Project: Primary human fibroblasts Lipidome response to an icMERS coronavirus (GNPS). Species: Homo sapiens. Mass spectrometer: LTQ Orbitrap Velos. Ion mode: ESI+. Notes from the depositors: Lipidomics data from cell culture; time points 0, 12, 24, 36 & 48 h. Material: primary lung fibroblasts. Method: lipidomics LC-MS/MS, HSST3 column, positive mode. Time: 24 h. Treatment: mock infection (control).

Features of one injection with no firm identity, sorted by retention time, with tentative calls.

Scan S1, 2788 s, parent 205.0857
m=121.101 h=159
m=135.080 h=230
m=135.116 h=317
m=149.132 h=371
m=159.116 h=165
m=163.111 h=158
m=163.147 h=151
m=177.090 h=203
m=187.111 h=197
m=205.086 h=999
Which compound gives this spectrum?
Best ion formula, uncertain: C12H13O3+.

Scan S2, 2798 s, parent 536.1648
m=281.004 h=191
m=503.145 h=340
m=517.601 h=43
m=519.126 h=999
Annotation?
Likely siloxane background ion. A better scan would help confirm this.

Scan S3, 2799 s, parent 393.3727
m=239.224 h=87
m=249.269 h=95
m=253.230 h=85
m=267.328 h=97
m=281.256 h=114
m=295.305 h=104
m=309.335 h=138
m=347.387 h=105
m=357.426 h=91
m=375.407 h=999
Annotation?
Best ion formula, uncertain: C26H49O2+. A better scan would help confirm this. Much of the strong signal is not assigned to this ion.

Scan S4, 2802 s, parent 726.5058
m=184.112 h=999 <C13H14N+>
m=627.726 h=66
m=628.641 h=70
m=666.676 h=152
m=667.611 h=125
m=708.713 h=66
Best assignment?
C40H73NO8P+; most likely C40H72NO8P as [M+H]+. No structure assigned. A better scan would help confirm this.

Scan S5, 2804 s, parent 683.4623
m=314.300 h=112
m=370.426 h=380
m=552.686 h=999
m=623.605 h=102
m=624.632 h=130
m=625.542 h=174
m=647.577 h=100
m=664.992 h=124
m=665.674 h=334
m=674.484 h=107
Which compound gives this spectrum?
Ion formula C40H63N2O7+; adduct and structure open. This ion alone may not settle the call. Much of the strong signal is not assigned to this ion.

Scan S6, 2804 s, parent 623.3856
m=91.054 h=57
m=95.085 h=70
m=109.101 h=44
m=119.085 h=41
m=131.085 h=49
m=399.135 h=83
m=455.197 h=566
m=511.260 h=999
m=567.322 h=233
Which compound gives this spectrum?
Mass differences fit C4H8 to 567.322. Candidate ion formulas, none certain: C45H51O2+ 0.09.

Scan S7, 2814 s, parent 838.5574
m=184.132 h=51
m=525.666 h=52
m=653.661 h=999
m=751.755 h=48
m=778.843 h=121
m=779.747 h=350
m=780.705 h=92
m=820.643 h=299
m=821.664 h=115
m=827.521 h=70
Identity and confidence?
Ion formula C46H81NO10P+; adduct and structure open. A better scan would help confirm this. Much of the strong signal is not assigned to this ion.

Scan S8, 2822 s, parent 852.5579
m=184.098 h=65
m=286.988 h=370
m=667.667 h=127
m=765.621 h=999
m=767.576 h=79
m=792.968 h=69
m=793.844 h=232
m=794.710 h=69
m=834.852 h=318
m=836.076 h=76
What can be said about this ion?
Best ion formula, uncertain: C43H83NO13P+. This ion alone may not settle the call. Much of the strong signal is not assigned to this ion.

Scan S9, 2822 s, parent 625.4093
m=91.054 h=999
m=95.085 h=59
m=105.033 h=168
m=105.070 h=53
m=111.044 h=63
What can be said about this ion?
Candidate ion formulas, none certain: C38H57O7+ 0.11.

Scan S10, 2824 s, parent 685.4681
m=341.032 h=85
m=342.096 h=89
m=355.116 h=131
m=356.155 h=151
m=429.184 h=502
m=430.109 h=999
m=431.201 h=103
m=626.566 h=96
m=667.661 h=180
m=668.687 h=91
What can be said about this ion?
Likely siloxane background ion. A better scan would help confirm this.

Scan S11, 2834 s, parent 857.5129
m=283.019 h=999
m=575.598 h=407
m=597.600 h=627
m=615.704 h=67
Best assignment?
Best ion formula, uncertain: C43H79NaO13P+.

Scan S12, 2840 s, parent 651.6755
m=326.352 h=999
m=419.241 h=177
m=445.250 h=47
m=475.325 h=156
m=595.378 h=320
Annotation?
Best ion formula, uncertain: C42H87N2O2+. A better scan would help confirm this.

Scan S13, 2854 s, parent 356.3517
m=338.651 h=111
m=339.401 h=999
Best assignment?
Best ion formula, uncertain: C22H46NO2+. Much of the strong signal is not assigned to this ion.

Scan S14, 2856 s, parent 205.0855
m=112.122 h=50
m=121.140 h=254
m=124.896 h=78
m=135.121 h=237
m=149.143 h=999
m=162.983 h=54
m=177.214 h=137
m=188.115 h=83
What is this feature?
Ion formula C12H13O3+; adduct and structure open. A better scan would help confirm this. Much of the strong signal is not assigned to this ion.

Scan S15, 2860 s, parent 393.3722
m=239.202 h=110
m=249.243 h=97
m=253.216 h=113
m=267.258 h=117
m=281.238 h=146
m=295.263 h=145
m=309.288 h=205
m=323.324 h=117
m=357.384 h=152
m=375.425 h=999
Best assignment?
Best ion formula, uncertain: C26H49O2+. A better scan would help confirm this. Much of the strong signal is not assigned to this ion.

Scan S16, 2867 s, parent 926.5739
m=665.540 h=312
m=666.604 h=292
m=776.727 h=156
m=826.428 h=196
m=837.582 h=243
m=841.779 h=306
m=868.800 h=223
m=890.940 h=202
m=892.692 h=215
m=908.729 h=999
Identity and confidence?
Best ion formula, uncertain: C49H85NO13P+. This ion alone may not settle the call. Much of the strong signal is not assigned to this ion.

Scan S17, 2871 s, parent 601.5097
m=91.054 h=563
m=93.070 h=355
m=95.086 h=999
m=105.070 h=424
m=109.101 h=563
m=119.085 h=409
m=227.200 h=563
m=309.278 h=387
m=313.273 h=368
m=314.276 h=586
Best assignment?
No annotation.

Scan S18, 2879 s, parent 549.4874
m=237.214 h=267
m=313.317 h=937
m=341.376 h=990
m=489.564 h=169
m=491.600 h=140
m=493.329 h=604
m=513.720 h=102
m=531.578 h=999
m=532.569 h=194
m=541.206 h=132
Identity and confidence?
Ion formula C35H65O4+; adduct and structure open. A better scan would help confirm this.

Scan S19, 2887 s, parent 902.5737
m=286.990 h=999
m=599.383 h=40 <C32H55O10+>
m=625.485 h=43
m=639.607 h=92 <C44H79O2+>
m=647.419 h=110
m=717.820 h=89
m=884.837 h=67
What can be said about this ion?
A weak lead: PI 38:5, C47H81O13P, [M+NH4]+. This ion alone may not settle the call.

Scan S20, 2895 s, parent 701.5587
m=184.041 h=999 <C11H6NO2+>
m=641.500 h=149 <C36H70N2O5P+>
m=642.508 h=99
m=683.679 h=164
Identity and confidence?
Best ion formula, uncertain: C39H78N2O6P+.

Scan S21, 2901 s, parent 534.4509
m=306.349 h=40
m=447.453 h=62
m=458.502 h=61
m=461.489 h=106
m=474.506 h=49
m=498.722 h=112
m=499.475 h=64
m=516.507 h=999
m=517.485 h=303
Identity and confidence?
Best ion formula, uncertain: C33H60NO4+. A better scan would help confirm this.

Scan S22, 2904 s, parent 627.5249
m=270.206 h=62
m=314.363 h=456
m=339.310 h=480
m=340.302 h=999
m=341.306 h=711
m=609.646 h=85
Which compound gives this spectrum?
Best ion formula, uncertain: C41H69O4+. The selected precursor is its M+2 isotope peak.

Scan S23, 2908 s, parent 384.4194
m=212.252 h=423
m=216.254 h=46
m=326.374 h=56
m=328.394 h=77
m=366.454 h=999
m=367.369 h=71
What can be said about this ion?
Best ion formula, uncertain: C25H54NO+. A better scan would help confirm this. Much of the strong signal is not assigned to this ion.

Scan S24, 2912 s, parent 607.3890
m=439.203 h=51 <C26H32O4P+>
m=495.265 h=999 <C30H40O4P+>
m=551.328 h=643 <C34H48O4P+>
m=607.390 h=124 <C38H56O4P+ precursor>
Best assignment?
Best ion formula, uncertain: C38H56O4P+.
Ranked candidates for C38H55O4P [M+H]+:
  14% CC(C)(C)c1ccc(OP(=O)(Oc2ccc(C(C)(C)C)cc2C(C)(C)C)Oc2ccc(C(C)(C)C)cc2C(C)(C)C)cc1 (in silico)
  86% other

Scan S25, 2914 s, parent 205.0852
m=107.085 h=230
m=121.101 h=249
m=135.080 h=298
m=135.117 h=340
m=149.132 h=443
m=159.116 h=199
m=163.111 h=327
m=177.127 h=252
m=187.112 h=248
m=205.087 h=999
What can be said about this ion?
Ion formula C12H13O3+; adduct and structure open.

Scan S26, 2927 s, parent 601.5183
m=95.085 h=576 <C7H11+>
m=97.101 h=205 <C7H13+>
m=109.101 h=359 <C8H13+>
m=121.101 h=302 <C9H13+>
m=123.117 h=210 <C9H15+>
m=135.116 h=264 <C10H15+>
m=149.132 h=154 <C11H17+>
m=263.236 h=164 <C18H31O+>
m=265.252 h=190 <C18H33O+>
m=601.517 h=999 <C39H69O4+ precursor>
What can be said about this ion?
C39H69O4+; most likely C39H70O5 as [M+H-H2O]+. No structure assigned.

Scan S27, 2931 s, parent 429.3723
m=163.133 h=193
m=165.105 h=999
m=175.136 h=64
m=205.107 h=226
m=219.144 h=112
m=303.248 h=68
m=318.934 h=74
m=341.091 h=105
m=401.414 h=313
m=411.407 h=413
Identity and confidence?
Ion formula C29H49O2+; adduct and structure open. A better scan would help confirm this. Much of the strong signal is not assigned to this ion.

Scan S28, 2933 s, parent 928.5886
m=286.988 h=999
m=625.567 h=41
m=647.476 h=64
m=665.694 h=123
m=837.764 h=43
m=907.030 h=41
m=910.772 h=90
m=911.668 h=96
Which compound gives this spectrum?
Best ion formula, uncertain: C49H87NO13P+.

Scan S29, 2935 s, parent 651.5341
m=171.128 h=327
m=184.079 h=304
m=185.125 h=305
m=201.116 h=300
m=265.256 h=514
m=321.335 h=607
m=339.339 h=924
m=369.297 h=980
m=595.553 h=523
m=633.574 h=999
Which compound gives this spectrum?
Best ion formula, uncertain: C43H71O4+. A better scan would help confirm this.

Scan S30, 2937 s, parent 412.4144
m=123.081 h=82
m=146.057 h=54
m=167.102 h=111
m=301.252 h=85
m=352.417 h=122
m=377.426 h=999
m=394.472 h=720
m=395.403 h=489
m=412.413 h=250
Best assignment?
Best ion formula, uncertain: C26H54NO2+. A better scan would help confirm this. Much of the strong signal is not assigned to this ion.
